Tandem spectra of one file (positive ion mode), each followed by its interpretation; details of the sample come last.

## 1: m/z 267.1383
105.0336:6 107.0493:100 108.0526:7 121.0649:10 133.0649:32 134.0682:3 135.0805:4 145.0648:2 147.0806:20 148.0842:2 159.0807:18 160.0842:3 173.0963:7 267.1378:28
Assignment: Tentative composition C18H19O2+. Confidence 0.80. RT = 188 s.
Fragment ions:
m/z 267.1378 precursor
m/z 173.0963 C12H13O+
m/z 159.0807 C11H11O+
m/z 147.0806 C10H11O+
m/z 135.0805 C9H11O+
m/z 133.0649 C9H9O+
m/z 121.0649 C8H9O+
m/z 107.0493 C7H7O+
m/z 105.0336 C7H5O+
Structure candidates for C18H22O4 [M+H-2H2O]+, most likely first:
Enterodiol, OCC(Cc1cccc(O)c1)C(CO)Cc1cccc(O)c1: 20%
not listed: 80%

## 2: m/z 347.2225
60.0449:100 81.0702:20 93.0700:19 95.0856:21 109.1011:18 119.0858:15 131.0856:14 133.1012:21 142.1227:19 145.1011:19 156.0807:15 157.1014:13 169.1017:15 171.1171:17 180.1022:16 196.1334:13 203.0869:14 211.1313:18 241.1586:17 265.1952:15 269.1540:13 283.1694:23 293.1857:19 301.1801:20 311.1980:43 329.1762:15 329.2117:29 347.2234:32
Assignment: Ion formula C21H31O4+; adduct and structure open. Confidence 1.00. RT = 183 s.
Fragment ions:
m/z 347.2234 precursor
m/z 329.2117 C21H29O3+
m/z 301.1801 C19H25O3+
m/z 283.1694 C19H23O2+
m/z 269.1540 C18H21O2+
m/z 265.1952 C20H25+
m/z 241.1586 C17H21O+
m/z 171.1171 C13H15+
m/z 169.1017 C13H13+
m/z 157.1014 C12H13+
m/z 145.1011 C11H13+
m/z 133.1012 C10H13+
m/z 131.0856 C10H11+
m/z 119.0858 C9H11+
m/z 109.1011 C8H13+
m/z 95.0856 C7H11+
m/z 93.0700 C7H9+
m/z 81.0702 C6H9+
Structure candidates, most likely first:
Tetrahydrocortisone, CC12CCC(O)CC1CCC1C2C(=O)CC2(C)C1CCC2(O)C(=O)CO as [M+H-H2O]+: 20%
C=C1C(=O)C23C4CC5C(C)(C)CCCC5(C(C)O4)C2C(O)CC1C3O as [M+H]+: 6%
not listed: 74%

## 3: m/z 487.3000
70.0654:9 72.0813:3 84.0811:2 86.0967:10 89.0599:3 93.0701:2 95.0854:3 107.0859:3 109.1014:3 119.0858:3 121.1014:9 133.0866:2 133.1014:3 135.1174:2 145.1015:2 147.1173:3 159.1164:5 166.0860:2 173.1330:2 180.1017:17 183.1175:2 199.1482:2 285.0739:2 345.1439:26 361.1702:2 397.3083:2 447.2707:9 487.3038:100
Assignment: Tentative composition C25H39N6O4+. This scan alone may not settle the call. Confidence 0.88. RT = 188 s.
Fragment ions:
m/z 487.3038 precursor
m/z 447.2707 C22H35N6O4+
m/z 397.3083 C23H37N6+
m/z 345.1439 C16H19N5O4+•
m/z 199.1482 C15H19+
m/z 183.1175 C14H15+
m/z 180.1017 C10H14NO2+
m/z 173.1330 C13H17+
m/z 166.0860 C9H12NO2+
m/z 159.1164 C12H15+
m/z 147.1173 C11H15+
m/z 145.1015 C11H13+
m/z 135.1174 C10H15+
m/z 133.1014 C10H13+
m/z 121.1014 C9H13+
m/z 119.0858 C9H11+
m/z 109.1014 C8H13+
m/z 107.0859 C8H11+
m/z 95.0854 C7H11+
m/z 93.0701 C7H9+
m/z 86.0967 C5H12N+
m/z 84.0811 C5H10N+
m/z 72.0813 C4H10N+
m/z 70.0654 C4H8N+

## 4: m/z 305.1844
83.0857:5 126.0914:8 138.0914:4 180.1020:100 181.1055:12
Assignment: Formula candidates: C17H25N2O3+ (score 0.14, explains 81%). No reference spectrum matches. RT = 184 s

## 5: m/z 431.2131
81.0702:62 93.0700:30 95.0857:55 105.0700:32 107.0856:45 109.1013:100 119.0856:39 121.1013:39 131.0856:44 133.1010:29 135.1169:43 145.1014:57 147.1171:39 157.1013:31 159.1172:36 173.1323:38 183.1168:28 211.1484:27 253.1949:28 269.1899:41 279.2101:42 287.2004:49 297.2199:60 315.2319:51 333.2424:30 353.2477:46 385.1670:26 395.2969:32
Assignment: Low-mass fragments fit 173.1323 C13H17+, 159.1172 C12H15+, 157.1013 C12H13+, 147.1171 C11H15+, 145.1014 C11H13+, 135.1169 C10H15+, 133.1010 C10H13+, 131.0856 C10H11+, 121.1013 C9H13+, 119.0856 C9H11+, 109.1013 C8H13+, 107.0856 C8H11+, 105.0700 C8H9+, 95.0857 C7H11+, 93.0700 C7H9+, 81.0702 C6H9+. Formula: undetermined. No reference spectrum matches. RT = 192 s

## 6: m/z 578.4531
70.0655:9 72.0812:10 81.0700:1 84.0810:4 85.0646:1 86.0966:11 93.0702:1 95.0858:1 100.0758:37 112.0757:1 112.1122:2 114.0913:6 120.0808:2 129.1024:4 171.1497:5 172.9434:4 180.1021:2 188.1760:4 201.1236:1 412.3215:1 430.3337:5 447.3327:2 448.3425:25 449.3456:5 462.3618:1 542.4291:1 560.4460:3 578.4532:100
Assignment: Tentatively CC(=O)NCCCCNCCCNC(=O)CCC(C)C1CCC2C3C(O)C(O)C4CC(O)CCC4(C)C3CCC12C or a related isomer (C33H59N3O5, [M+H]+). This scan alone may not settle the call. Confidence 0.51. RT = 189 s.
Fragment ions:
m/z 578.4532 precursor
m/z 560.4460 C33H58N3O4+
m/z 448.3425 C27H46NO4+
m/z 430.3337 C27H44NO3+
m/z 188.1760 C9H22N3O+
m/z 180.1021 C10H14NO2+
m/z 171.1497 C9H19N2O+
m/z 129.1024 C6H13N2O+
m/z 120.0808 C8H10N+
m/z 114.0913 C6H12NO+
m/z 112.1122 C7H14N+
m/z 100.0758 C5H10NO+
m/z 86.0966 C5H12N+
m/z 84.0810 C5H10N+
m/z 72.0812 C4H10N+
m/z 70.0655 C4H8N+
Structure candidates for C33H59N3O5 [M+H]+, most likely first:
CC(=O)NCCCCNCCCNC(=O)CCC(C)C1CCC2C3C(O)C(O)C4CC(O)CCC4(C)C3CCC12C: 29%
N-acetyl-spermidine-CA, CC(=O)NCCCCNCCCNC(=O)CCC(C)C1CCC2C3C(O)CC4CC(O)CCC4(C)C3CC(O)C12C: 4%
not listed: 67%

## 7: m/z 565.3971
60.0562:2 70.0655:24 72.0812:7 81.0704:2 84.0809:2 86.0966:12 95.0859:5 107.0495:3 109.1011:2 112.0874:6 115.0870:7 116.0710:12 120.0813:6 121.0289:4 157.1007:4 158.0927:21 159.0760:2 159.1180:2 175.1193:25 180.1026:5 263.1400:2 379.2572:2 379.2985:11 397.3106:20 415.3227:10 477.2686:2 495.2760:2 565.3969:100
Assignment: Likely Arg-CA, CC(CCC(=O)NC(CCCNC(=N)N)C(=O)O)C1CCC2C3C(O)CC4CC(O)CCC4(C)C3CC(O)C12C or a close isomer (C30H52N4O6, [M+H]+). Likely class: Steroids and steroid derivatives. Confidence 0.86. RT = 186 s.
Fragment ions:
m/z 565.3969 precursor
m/z 415.3227 C27H43O3+
m/z 397.3106 C27H41O2+
m/z 263.1400 C14H19N2O3+
m/z 180.1026 C10H14NO2+
m/z 175.1193 C6H15N4O2+
m/z 159.1180 C12H15+
m/z 159.0760 C6H11N2O3+
m/z 158.0927 C6H12N3O2+
m/z 157.1007 C12H13+
m/z 121.0289 C7H5O2+
m/z 120.0813 C8H10N+
m/z 116.0710 C5H10NO2+
m/z 115.0870 C5H11N2O+
m/z 112.0874 C5H10N3+
m/z 109.1011 C8H13+
m/z 107.0495 C7H7O+
m/z 95.0859 C7H11+
m/z 86.0966 C5H12N+
m/z 84.0809 C5H10N+
m/z 81.0704 C6H9+
m/z 72.0812 C4H10N+
m/z 70.0655 C4H8N+

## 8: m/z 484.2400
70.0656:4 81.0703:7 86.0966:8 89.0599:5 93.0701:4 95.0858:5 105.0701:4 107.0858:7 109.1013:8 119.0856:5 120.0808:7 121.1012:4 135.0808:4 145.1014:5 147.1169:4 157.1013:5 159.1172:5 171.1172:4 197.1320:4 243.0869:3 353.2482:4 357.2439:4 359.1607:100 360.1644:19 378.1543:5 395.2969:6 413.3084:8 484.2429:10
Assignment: Low-mass fragments fit 159.1172 C12H15+, 145.1014 C11H13+, 120.0808 C8H10N+, 119.0856 C9H11+, 109.1013 C8H13+, 107.0858 C8H11+, 95.0858 C7H11+, 86.0966 C5H12N+, 81.0703 C6H9+. Formula: undetermined. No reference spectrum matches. RT = 189 s

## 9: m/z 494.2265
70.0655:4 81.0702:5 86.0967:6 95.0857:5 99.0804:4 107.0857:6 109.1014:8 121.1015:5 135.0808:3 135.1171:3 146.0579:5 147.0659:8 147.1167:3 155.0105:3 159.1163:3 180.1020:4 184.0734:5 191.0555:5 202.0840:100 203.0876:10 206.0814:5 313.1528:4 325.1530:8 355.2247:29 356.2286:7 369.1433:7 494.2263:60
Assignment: Low-mass fragments fit 109.1014 C8H13+, 107.0857 C8H11+, 86.0967 C5H12N+, 81.0702 C6H9+. Formula: undetermined. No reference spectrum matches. RT = 191 s

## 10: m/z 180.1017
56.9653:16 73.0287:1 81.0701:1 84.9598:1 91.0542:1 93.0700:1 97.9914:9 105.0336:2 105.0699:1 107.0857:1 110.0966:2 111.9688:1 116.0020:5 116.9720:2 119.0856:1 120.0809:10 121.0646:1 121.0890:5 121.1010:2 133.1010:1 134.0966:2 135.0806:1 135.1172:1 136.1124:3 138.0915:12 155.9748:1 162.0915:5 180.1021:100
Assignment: Ion formula C10H14NO2+; adduct and structure open. Possibly formed in the source. Confidence 0.99. RT = 184 s.
Fragment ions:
m/z 180.1021 precursor
m/z 162.0915 C10H12NO+
m/z 138.0915 C8H12NO+
m/z 136.1124 C9H14N+
m/z 135.0806 C9H11O+
m/z 134.0966 C9H12N+
m/z 121.1010 C9H13+
m/z 121.0890 C8H11N+•
m/z 121.0646 C8H9O+
m/z 120.0809 C8H10N+
m/z 119.0856 C9H11+
m/z 110.0966 C7H12N+
m/z 107.0857 C8H11+
m/z 105.0699 C8H9+
m/z 105.0336 C7H5O+
m/z 93.0700 C7H9+
m/z 91.0542 C7H7+
m/z 81.0701 C6H9+
m/z 73.0287 C3H5O2+

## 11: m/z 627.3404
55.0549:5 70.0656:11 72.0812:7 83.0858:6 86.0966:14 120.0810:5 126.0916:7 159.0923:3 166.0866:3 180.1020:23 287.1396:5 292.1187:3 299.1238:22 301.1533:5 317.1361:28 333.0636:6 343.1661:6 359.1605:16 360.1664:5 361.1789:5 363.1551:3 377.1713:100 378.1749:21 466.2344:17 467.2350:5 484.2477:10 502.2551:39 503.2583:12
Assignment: C33H47N4O8+; most likely C33H46N4O8 as [M+H]+. No structure assigned. Confidence 0.78. RT = 187 s.
Fragment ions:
m/z 502.2551 C26H36N3O7+
m/z 466.2344 C26H32N3O5+
m/z 377.1713 C19H25N2O6+
m/z 361.1789 C24H25O3+
m/z 359.1605 C19H23N2O5+
m/z 343.1661 C19H23N2O4+
m/z 317.1361 C13H21N2O7+
m/z 301.1533 C17H21N2O3+
m/z 299.1238 C13H19N2O6+
m/z 287.1396 C16H19N2O3+
m/z 180.1020 C10H14NO2+
m/z 126.0916 C7H12NO+
m/z 120.0810 C8H10N+
m/z 86.0966 C5H12N+
m/z 83.0858 C6H11+
m/z 72.0812 C4H10N+
m/z 70.0656 C4H8N+
m/z 55.0549 C4H7+

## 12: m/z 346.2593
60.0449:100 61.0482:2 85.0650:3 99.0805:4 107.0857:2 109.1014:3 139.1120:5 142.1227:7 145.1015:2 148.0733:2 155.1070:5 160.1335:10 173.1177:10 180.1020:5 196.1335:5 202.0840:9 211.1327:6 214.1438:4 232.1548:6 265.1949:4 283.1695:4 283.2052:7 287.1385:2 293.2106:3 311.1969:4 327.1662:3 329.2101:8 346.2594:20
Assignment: Tentative composition C18H36NO5+. This scan alone may not settle the call. Confidence 0.84. RT = 190 s.
Fragment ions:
m/z 346.2594 precursor
m/z 232.1548 C11H22NO4+
m/z 180.1020 C10H14NO2+
m/z 173.1177 C9H17O3+
m/z 160.1335 C8H18NO2+
m/z 155.1070 C9H15O2+
m/z 142.1227 C8H16NO+
m/z 139.1120 C9H15O+
m/z 99.0805 C6H11O+
m/z 60.0449 C2H6NO+

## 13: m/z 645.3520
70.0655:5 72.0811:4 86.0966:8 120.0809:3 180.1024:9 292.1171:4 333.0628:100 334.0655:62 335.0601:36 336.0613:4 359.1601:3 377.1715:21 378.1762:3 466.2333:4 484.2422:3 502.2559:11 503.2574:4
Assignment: Tentative composition C33H49N4O9+. This scan alone may not settle the call. Confidence 0.70. RT = 187 s.
Fragment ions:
m/z 377.1715 C19H25N2O6+
m/z 180.1024 C10H14NO2+
m/z 86.0966 C5H12N+
m/z 70.0655 C4H8N+

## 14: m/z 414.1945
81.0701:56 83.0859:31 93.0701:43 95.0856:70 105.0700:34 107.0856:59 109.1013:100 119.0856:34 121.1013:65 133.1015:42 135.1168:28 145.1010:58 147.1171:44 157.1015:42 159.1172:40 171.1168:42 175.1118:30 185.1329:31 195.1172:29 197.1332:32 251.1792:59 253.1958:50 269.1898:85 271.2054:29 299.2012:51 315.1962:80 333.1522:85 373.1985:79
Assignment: Tentative composition C20H32NO6S+. The call may need more than this one scan. Confidence 0.53. RT = 189 s.
Fragment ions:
m/z 333.1522 C19H25O3S+
m/z 315.1962 C20H27O3+
m/z 271.2054 C19H27O+
m/z 269.1898 C19H25O+
m/z 253.1958 C19H25+
m/z 251.1792 C19H23+
m/z 197.1332 C15H17+
m/z 195.1172 C15H15+
m/z 185.1329 C14H17+
m/z 175.1118 C12H15O+
m/z 171.1168 C13H15+
m/z 159.1172 C12H15+
m/z 157.1015 C12H13+
m/z 147.1171 C11H15+
m/z 145.1010 C11H13+
m/z 135.1168 C10H15+
m/z 133.1015 C10H13+
m/z 121.1013 C9H13+
m/z 119.0856 C9H11+
m/z 109.1013 C8H13+
m/z 107.0856 C8H11+
m/z 105.0700 C8H9+
m/z 95.0856 C7H11+
m/z 93.0701 C7H9+
m/z 83.0859 C6H11+
m/z 81.0701 C6H9+

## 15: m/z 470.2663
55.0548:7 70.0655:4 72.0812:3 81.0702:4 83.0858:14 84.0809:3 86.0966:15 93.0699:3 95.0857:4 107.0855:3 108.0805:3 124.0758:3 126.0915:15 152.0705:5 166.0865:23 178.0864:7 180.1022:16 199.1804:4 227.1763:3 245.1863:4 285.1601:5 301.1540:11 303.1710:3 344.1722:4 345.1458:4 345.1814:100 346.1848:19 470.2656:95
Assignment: Low-mass fragments fit 86.0966 C5H12N+, 83.0858 C6H11+, 55.0548 C4H7+. Formula: undetermined. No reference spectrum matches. RT = 183 s

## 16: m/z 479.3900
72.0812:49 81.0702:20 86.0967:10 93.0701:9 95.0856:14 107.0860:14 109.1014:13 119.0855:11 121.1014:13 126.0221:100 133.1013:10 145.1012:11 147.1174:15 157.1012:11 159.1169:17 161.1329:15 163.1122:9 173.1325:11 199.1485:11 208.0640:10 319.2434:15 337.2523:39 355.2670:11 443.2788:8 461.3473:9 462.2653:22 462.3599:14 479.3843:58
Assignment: Low-mass fragments fit 173.1325 C13H17+, 161.1329 C12H17+, 159.1169 C12H15+, 157.1012 C12H13+, 147.1174 C11H15+, 145.1012 C11H13+, 133.1013 C10H13+, 121.1014 C9H13+, 119.0855 C9H11+, 109.1014 C8H13+, 107.0860 C8H11+, 95.0856 C7H11+, 93.0701 C7H9+, 86.0967 C5H12N+, 81.0702 C6H9+, 72.0812 C4H10N+. Formula: undetermined. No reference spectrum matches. RT = 189 s

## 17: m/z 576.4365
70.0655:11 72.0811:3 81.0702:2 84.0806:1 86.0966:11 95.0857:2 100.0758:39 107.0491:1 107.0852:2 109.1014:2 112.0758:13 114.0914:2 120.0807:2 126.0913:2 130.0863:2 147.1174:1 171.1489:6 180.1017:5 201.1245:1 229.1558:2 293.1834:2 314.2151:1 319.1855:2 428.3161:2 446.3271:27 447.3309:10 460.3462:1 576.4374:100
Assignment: C33H58N3O5+; most likely C33H57N3O5 as [M+H]+. No structure assigned. Confidence 0.71. RT = 192 s.
Fragment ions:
m/z 576.4374 precursor
m/z 446.3271 C27H44NO4+
m/z 428.3161 C27H42NO3+
m/z 229.1558 C11H21N2O3+
m/z 180.1017 C10H14NO2+
m/z 171.1489 C9H19N2O+
m/z 130.0863 C6H12NO2+
m/z 120.0807 C8H10N+
m/z 114.0914 C6H12NO+
m/z 112.0758 C6H10NO+
m/z 109.1014 C8H13+
m/z 107.0852 C8H11+
m/z 100.0758 C5H10NO+
m/z 95.0857 C7H11+
m/z 86.0966 C5H12N+
m/z 81.0702 C6H9+
m/z 72.0811 C4H10N+
m/z 70.0655 C4H8N+
Structure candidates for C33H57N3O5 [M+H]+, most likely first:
CC(=O)NCCCCNCCCNC(=O)CCC(C)C1CCC2C3C(O)CC4CC(O)CCC4(C)C3CC(=O)C12C (in silico): 7%
CC(=O)NCCCNCCCCNC(=O)CCC(C)C1CCC2C3C(O)CC4CC(O)CCC4(C)C3CC(=O)C12C (in silico): 3%
not listed: 90%

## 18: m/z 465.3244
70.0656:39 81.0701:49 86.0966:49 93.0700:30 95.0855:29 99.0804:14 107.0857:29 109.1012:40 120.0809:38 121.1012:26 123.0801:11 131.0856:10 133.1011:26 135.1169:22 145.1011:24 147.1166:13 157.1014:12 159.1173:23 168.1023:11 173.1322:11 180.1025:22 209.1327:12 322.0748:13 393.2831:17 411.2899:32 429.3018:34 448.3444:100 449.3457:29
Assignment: Precursor loses 2 H2O to 429.3018. Low-mass fragments fit 159.1173 C12H15+, 157.1014 C12H13+, 147.1166 C11H15+, 145.1011 C11H13+, 135.1169 C10H15+, 133.1011 C10H13+, 131.0856 C10H11+, 121.1012 C9H13+, 120.0809 C8H10N+, 109.1012 C8H13+, 107.0857 C8H11+, 95.0855 C7H11+, 93.0700 C7H9+, 86.0966 C5H12N+, 81.0701 C6H9+, 70.0656 C4H8N+. Formula: undetermined. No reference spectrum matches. RT = 184 s

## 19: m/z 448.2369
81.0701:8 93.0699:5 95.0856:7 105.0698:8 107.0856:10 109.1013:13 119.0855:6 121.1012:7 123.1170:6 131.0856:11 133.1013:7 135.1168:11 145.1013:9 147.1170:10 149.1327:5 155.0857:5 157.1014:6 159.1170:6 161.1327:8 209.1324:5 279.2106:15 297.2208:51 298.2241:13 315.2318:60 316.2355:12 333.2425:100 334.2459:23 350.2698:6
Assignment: C21H38NO7S+; most likely C21H34O7S as [M+NH4]+. No structure assigned. Some main peaks are unassigned, so the spectrum may be mixed. RT = 191 s

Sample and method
Species: Rattus norvegicus
Instrument: Q Exactive
Material: feces
Study: ONR RatStudy
MassIVE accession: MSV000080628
